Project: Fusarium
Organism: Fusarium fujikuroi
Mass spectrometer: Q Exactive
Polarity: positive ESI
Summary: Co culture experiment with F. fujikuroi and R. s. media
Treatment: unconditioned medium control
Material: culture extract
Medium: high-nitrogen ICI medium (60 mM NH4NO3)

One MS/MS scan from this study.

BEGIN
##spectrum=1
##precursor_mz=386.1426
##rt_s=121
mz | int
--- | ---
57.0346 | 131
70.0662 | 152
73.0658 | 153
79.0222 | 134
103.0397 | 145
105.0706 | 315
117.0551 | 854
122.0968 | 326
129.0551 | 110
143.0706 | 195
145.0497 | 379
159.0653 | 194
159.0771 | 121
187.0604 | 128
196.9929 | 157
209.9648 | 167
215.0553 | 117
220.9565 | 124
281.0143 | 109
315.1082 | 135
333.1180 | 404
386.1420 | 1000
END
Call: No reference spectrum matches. Formula candidates: C17H24NO9+, score 0.13. Small ions: 159.0771 C6H11N2O3+, 129.0551 C6H9O3+, 122.0968 C8H12N+, 117.0551 C5H9O3+, 105.0706 C8H9+, 103.0397 C4H7O3+.
